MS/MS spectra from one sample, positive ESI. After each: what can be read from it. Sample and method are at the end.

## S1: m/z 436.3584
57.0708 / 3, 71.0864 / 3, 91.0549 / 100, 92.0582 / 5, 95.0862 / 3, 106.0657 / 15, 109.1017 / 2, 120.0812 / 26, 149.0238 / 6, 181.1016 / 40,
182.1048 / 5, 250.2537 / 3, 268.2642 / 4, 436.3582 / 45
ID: [M+H]+ of C30H45NO; a weak lead is N,N-dibenzylhexadecanamide, CCCCCCCCCCCCCCCC(=O)N(Cc1ccccc1)Cc1ccccc1 or something close to it. Observed at 7.3 min.
Ranked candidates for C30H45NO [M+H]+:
- N,N-dibenzylhexadecanamide, CCCCCCCCCCCCCCCC(=O)N(Cc1ccccc1)Cc1ccccc1: 0.66
- other: 0.34
Fragment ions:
- 436.3582: C30H46NO+ precursor
- 181.1016: C14H13+
- 120.0812: C8H10N+
- 106.0657: C7H8N+
- 91.0549: C7H7+

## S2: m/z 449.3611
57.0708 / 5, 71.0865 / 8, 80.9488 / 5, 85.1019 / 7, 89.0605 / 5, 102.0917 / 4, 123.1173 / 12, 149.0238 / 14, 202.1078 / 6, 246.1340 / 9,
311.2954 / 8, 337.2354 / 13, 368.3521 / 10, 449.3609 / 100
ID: Best ion formula, uncertain: C26H50NaO4+. This scan alone may not settle the call. Observed at 7.3 min.
Ranked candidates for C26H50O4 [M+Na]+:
- Dioctyl sebacate, CCCCCCCCOC(=O)CCCCCCCCC(=O)OCCCCCCCC: 0.09
- bis (2ethylhexyl) sebacate, CCCCC(CC)COC(=O)CCCCCCCCC(=O)OCC(CC)CCCC: 0.07
- bis(6-methylheptyl) decanedioate, CC(C)CCCCCOC(=O)CCCCCCCCC(=O)OCCCCCC(C)C: 0.05
- bis(2-methylpropyl) octadecanedioate, CC(C)COC(=O)CCCCCCCCCCCCCCCCC(=O)OCC(C)C: 0.03
- other: 0.76
Fragment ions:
- 449.3609: C26H50NaO4+ precursor
- 337.2354: C18H34NaO4+
- 311.2954: C20H39O2+
- 85.1019: C6H13+
- 71.0865: C5H11+
- 57.0708: C4H9+

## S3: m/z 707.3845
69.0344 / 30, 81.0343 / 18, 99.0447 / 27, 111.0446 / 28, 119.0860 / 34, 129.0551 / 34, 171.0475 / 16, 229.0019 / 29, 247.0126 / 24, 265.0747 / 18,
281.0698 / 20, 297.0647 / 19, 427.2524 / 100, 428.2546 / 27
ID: By mass alone: 119.0860 C9H11+, 111.0446 C6H7O2+, 99.0447 C5H7O2+, 81.0343 C5H5O+, 69.0344 C4H5O+. Ranked ion formulas (unconfirmed): C38H59O10S+ (score 0.08, explains 95%). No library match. Observed at 7.3 min.

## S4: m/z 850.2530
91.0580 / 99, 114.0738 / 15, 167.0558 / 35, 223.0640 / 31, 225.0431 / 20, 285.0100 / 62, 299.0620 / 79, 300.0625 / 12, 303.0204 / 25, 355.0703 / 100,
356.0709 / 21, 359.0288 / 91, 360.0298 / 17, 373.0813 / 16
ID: Reads as siloxane background ion. Observed at 7.3 min.

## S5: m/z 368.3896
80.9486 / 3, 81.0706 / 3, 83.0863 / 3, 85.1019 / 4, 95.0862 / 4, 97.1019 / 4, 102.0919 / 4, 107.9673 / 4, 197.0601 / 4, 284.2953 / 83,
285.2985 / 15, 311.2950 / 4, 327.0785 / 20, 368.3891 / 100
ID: Likely formula C24H49NO ([M+H]+, ion C24H50NO+). Observed at 7.3 min.
Ranked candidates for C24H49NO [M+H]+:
- N-hexyloctadecanamide, CCCCCCCCCCCCCCCCCC(=O)NCCCCCC: 0.10
- other: 0.90
Fragment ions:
- 368.3891: C24H50NO+ precursor
- 284.2953: C18H38NO+ (C6H12 lost)
- 102.0919: C5H12NO+
- 97.1019: C7H13+
- 95.0862: C7H11+
- 85.1019: C6H13+

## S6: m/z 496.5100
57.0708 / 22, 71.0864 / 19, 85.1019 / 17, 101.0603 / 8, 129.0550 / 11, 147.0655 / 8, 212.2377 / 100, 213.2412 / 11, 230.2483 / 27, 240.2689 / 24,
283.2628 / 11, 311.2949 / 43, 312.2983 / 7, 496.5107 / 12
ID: Ranked ion formulas (unconfirmed): C32H66NO2+ (score 0.82, explains 76%). Top candidate: [M+H]+ of C32H65NO2. If C32H66NO2+: main product ions: 311.2949 C20H39O2+, 240.2689 C16H34N+, 230.2483 C14H32NO+, 212.2377 C14H30N+, 101.0603 C5H9O2+, 85.1019 C6H13+, 71.0864 C5H11+, 57.0708 C4H9+. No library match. Observed at 7.3 min.

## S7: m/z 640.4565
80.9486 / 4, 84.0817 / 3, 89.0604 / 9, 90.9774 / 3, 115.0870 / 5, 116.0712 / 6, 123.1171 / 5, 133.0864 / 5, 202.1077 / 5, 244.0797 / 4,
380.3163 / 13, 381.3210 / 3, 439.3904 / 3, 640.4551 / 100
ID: By mass alone: 116.0712 C5H10NO2+, 115.0870 C5H11N2O+, 89.0604 C4H9O2+, 84.0817 C5H10N+. Commonly read as 89.0604 (polyethylene glycol unit), 84.0817 (lysine or pipecolate immonium), though other structures fit. No formula scored well. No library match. Observed at 7.4 min.

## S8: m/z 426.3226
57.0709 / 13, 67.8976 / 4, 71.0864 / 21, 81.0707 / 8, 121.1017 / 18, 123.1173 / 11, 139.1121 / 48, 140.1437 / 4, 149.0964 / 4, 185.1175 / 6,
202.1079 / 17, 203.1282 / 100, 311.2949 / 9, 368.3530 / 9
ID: Ranked ion formulas (unconfirmed): C24H44NO5+ (score 0.89, explains 92%). If C24H44NO5+: assigned ions: 311.2949 C20H39O2+, 203.1282 C10H19O4+, 202.1079 C9H16NO4+, 185.1175 C10H17O3+, 139.1121 C9H15O+, 121.1017 C9H13+, 81.0707 C6H9+, 71.0864 C5H11+, 57.0709 C4H9+. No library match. Observed at 7.4 min.

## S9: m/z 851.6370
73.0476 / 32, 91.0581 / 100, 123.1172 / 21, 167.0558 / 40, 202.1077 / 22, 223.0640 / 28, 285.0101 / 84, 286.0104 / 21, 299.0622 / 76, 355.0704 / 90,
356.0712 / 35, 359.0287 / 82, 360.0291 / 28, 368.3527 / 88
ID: No formula scored well. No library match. Observed at 7.4 min.

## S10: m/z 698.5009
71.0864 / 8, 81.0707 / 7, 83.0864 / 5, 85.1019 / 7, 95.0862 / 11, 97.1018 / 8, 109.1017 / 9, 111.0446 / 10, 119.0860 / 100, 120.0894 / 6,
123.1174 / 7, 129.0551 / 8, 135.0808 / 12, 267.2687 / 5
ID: Best ion formula, uncertain: C42H68NO7+. Observed at 7.4 min.
Ranked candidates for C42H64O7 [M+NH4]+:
- CCCCCCCCCCCCCCCCCC(=O)OCC(O)C1OC(c2ccc(C)c(C)c2)OC2COC(c3ccc(C)c(C)c3)OC21: 0.14
- other: 0.86
Fragment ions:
- 267.2687: C18H35O+
- 135.0808: C9H11O+
- 129.0551: C6H9O3+
- 119.0860: C9H11+
- 111.0446: C6H7O2+
- 109.1017: C8H13+
- 97.1018: C7H13+
- 95.0862: C7H11+
- 85.1019: C6H13+
- 83.0864: C6H11+
- 81.0707: C6H9+
- 71.0864: C5H11+

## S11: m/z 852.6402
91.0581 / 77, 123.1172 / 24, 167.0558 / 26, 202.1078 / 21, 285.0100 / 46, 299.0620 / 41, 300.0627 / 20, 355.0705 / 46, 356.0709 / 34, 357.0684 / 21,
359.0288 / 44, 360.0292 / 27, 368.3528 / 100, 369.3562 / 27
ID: No formula scored well. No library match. Observed at 7.4 min.

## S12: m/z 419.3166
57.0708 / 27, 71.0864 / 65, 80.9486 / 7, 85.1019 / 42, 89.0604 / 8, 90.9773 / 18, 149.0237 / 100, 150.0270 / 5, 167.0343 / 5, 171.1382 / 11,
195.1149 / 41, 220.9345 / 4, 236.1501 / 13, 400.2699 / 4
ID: Ranked ion formulas (unconfirmed): C26H43O4+ (score 0.71, explains 60%). If C26H43O4+: assigned ions: 171.1382 C10H19O2+, 167.0343 C8H7O4+, 149.0237 C8H5O3+, 85.1019 C6H13+, 71.0864 C5H11+, 57.0708 C4H9+. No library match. Observed at 7.4 min.

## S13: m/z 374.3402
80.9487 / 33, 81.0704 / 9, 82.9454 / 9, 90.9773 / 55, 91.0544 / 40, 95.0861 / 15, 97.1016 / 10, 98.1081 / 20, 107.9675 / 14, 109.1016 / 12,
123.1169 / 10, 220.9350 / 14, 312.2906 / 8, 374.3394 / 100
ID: By mass alone: 109.1016 C8H13+, 97.1016 C7H13+, 95.0861 C7H11+, 91.0544 C7H7+, 81.0704 C6H9+. Commonly read as 91.0544 (benzyl or tropylium), though other structures fit. No formula scored well. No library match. Observed at 7.4 min.

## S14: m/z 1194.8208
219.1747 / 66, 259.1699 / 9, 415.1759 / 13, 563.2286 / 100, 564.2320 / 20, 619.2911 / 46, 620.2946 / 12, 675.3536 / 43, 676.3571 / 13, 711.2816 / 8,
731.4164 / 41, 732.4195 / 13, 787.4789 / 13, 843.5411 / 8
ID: Best ion formula, uncertain: C73H112NO12+. Observed at 7.4 min.

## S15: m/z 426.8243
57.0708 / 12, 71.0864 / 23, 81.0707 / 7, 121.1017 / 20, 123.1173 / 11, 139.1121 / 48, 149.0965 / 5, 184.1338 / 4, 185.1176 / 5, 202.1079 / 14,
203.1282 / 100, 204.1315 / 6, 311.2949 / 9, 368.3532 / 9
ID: By mass alone: 121.1017 C9H13+, 81.0707 C6H9+, 71.0864 C5H11+, 57.0708 C4H9+. No formula scored well. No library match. Observed at 7.4 min.

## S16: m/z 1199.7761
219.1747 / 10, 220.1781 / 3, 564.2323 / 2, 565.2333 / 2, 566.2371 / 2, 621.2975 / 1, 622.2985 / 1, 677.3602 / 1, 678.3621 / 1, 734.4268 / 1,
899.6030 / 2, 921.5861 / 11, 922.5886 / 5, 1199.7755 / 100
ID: [M+Na]+ of C73H108O12, probably Antioxidant 1010, CC(C)(C)c1cc(CCC(=O)OCC(COC(=O)CCc2cc(C(C)(C)C)c(O)c(C(C)(C)C)c2)(COC(=O)CCc2cc(C(C)(C)C)c(O)c(C(C)(C)C)c2)COC(=O)CCc2cc(C(C)(C)C)c(O)c(C(C)(C)C)c2)cc(C(C)(C)C)c1O. Observed at 7.4 min.
Ranked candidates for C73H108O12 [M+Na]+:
- Antioxidant 1010, CC(C)(C)c1cc(CCC(=O)OCC(COC(=O)CCc2cc(C(C)(C)C)c(O)c(C(C)(C)C)c2)(COC(=O)CCc2cc(C(C)(C)C)c(O)c(C(C)(C)C)c2)COC(=O)CCc2cc(C(C)(C)C)c(O)c(C(C)(C)C)c2)cc(C(C)(C)C)c1O: 0.72
- other: 0.28
Fragment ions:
- 1199.7755: C73H108NaO12+ precursor
- 921.5861: C56H82NaO9+
- 219.1747: C15H23O+ (piece *Cc1cc(C(C)(C)C)c(O)c(C(C)(C)C)c1)

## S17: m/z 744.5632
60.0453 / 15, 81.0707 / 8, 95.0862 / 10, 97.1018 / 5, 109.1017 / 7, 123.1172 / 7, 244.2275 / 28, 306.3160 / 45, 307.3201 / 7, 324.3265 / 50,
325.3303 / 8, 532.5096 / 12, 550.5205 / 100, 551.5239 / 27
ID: Likely formula C41H77NO10 ([M+H]+, ion C41H78NO10+). Observed at 7.4 min.
Ranked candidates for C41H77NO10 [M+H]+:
- CCCCCCCCCCCCC(O)C(=O)NC(COC1OC(C(=O)O)C(O)C(O)C1O)C(O)CCCCCCCCCC1CC1CCCCCC: 0.30
- other: 0.70
Fragment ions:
- 550.5205: C35H68NO3+
- 532.5096: C35H66NO2+
- 324.3265: C21H42NO+
- 306.3160: C21H40N+
- 244.2275: C14H30NO2+
- 109.1017: C8H13+
- 97.1018: C7H13+
- 95.0862: C7H11+
- 81.0707: C6H9+
- 60.0453: C2H6NO+

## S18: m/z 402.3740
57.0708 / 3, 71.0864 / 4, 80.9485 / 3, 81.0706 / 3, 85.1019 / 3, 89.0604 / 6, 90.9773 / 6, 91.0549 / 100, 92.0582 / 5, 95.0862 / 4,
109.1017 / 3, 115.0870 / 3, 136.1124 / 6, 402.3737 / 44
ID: Ranked ion formulas (unconfirmed): C27H48NO+ (score 0.74, explains 69%). Top candidate: [M+H]+ of C27H47NO. If C27H48NO+: fragment formulas: 136.1124 C9H14N+, 95.0862 C7H11+, 91.0549 C7H7+. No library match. Observed at 7.4 min.

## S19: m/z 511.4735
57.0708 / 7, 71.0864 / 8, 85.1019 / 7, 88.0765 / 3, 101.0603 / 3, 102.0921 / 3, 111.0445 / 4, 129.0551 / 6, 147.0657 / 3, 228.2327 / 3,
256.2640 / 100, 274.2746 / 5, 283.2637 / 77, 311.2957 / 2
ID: Ion formula C32H63O4+; adduct and structure open. This scan alone may not settle the call. Some main peaks are unassigned, so the spectrum may be mixed. Observed at 7.4 min.

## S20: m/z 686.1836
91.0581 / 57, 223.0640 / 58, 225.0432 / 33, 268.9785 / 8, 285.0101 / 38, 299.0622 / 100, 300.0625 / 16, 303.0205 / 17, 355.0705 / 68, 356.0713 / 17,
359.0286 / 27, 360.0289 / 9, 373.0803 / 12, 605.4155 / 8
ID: Reads as siloxane background ion. Observed at 7.4 min.

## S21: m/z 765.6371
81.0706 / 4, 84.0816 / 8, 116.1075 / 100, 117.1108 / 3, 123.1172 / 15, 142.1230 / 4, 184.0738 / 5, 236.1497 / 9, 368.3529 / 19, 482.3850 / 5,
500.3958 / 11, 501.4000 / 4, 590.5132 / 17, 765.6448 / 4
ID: By mass alone: 84.0816 C5H10N+. No formula scored well. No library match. Observed at 7.5 min.

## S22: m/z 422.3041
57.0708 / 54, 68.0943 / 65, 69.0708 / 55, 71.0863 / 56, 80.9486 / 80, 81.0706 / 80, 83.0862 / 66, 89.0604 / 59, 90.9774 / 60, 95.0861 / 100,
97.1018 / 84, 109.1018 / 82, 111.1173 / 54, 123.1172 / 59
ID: By mass alone: 111.1173 C8H15+, 109.1018 C8H13+, 97.1018 C7H13+, 95.0861 C7H11+, 89.0604 C4H9O2+, 83.0862 C6H11+, 81.0706 C6H9+, 71.0863 C5H11+, 69.0708 C5H9+, 57.0708 C4H9+. Commonly read as 89.0604 (polyethylene glycol unit), though other structures fit. No formula scored well. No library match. Observed at 7.5 min.

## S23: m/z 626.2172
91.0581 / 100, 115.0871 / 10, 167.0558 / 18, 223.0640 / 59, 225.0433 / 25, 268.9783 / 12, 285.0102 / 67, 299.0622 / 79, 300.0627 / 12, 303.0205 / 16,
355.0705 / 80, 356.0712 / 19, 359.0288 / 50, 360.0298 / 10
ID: Reads as siloxane background ion. Observed at 7.5 min.

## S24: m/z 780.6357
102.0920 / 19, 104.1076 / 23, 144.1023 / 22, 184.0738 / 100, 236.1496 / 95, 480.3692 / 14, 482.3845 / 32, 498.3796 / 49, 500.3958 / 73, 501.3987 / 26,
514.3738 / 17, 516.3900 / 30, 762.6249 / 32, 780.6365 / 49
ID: By mass alone: 104.1076 C5H14NO+, 102.0920 C5H12NO+. Commonly read as 104.1076 (choline), though other structures fit. No formula scored well. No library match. Observed at 7.5 min.

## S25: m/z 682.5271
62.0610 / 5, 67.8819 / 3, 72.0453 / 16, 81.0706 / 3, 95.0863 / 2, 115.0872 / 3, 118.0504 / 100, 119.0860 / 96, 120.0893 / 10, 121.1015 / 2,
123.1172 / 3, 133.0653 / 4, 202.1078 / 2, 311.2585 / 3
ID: By mass alone: 119.0860 C9H11+, 118.0504 C4H8NO3+, 72.0453 C3H6NO+. No formula scored well. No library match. Observed at 7.5 min.

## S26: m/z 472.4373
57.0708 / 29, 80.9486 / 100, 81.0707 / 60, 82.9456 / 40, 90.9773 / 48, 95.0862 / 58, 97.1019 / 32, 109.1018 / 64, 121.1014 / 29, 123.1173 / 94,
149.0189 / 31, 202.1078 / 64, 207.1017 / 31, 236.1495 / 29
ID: Best ion formula, uncertain: C28H58NO4+. Another ion of the same compound would help confirm this. Observed at 7.5 min.
Fragment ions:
- 121.1014: C9H13+
- 109.1018: C8H13+
- 97.1019: C7H13+
- 95.0862: C7H11+
- 81.0707: C6H9+
- 57.0708: C4H9+

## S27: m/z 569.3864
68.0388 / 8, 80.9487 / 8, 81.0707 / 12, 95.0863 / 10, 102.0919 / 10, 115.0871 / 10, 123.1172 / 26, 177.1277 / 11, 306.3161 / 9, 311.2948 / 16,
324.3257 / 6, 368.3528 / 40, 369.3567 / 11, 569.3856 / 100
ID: By mass alone: 115.0871 C5H11N2O+, 102.0919 C5H12NO+, 95.0863 C7H11+, 81.0707 C6H9+. No formula scored well. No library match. Observed at 7.5 min.

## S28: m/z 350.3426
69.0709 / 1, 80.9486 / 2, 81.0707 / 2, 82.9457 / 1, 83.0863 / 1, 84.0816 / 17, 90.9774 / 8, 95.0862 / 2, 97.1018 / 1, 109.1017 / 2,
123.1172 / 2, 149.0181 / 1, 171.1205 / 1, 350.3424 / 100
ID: By mass alone: 109.1017 C8H13+, 97.1018 C7H13+, 95.0862 C7H11+, 84.0816 C5H10N+, 83.0863 C6H11+, 81.0707 C6H9+, 69.0709 C5H9+. Commonly read as 84.0816 (lysine or pipecolate immonium), though other structures fit. No formula scored well. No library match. Observed at 7.6 min.

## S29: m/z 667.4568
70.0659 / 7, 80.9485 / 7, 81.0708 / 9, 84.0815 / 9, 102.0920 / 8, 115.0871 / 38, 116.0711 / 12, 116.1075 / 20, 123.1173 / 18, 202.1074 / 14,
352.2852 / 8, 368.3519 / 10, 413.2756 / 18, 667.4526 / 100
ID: By mass alone: 116.0711 C5H10NO2+, 115.0871 C5H11N2O+, 102.0920 C5H12NO+, 84.0815 C5H10N+, 81.0708 C6H9+, 70.0659 C4H8N+. Commonly read as 84.0815 (lysine or pipecolate immonium), 70.0659 (proline immonium), though other structures fit. No formula scored well. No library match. Observed at 7.6 min.

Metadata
Sample origin: Mus musculus
Acquired on: Q Exactive Plus
This injection: strain: Neuro-2a; treatment: imidacloprid; material: cells
Title: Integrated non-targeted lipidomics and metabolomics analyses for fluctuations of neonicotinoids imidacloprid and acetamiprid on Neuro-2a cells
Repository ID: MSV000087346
